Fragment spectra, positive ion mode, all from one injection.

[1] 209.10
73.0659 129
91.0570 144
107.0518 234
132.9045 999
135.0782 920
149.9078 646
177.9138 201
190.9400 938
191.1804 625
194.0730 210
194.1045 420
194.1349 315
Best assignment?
Likely inorganic or metal-containing ion. This scan alone may not settle the call. Retention time: 13.9 min.

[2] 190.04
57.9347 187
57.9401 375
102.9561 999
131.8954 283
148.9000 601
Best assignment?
Likely inorganic or metal-containing ion. This scan alone may not settle the call. Retention time: 14.1 min.

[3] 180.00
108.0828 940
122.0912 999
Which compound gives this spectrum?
Likely inorganic or metal-containing ion. This scan alone may not settle the call. Retention time: 13.7 min.

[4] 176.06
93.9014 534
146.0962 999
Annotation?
Likely inorganic or metal-containing ion. This scan alone may not settle the call. Retention time: 13.8 min.

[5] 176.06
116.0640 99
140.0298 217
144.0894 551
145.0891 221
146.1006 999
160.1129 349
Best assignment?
Likely inorganic or metal-containing ion. This scan alone may not settle the call. Retention time: 13.8 min.

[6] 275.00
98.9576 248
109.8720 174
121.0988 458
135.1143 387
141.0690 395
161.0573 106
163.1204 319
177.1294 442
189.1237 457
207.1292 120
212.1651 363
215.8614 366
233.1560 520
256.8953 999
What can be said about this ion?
Likely inorganic or metal-containing ion. This scan alone may not settle the call. Retention time: 14.0 min.

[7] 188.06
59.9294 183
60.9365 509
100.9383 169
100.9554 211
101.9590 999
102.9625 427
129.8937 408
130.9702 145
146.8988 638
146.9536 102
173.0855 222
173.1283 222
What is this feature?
Likely inorganic or metal-containing ion. Retention time: 13.7 min.

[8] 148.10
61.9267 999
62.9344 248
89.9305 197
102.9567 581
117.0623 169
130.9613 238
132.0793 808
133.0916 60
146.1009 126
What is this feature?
Likely inorganic or metal-containing ion. This scan alone may not settle the call. Retention time: 13.7 min.

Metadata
MS platform: ABI Sciex 5600 TripleTOF
Preparation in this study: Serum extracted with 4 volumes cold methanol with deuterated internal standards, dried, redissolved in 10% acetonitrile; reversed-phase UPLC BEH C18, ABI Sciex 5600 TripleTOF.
Run type: standard
This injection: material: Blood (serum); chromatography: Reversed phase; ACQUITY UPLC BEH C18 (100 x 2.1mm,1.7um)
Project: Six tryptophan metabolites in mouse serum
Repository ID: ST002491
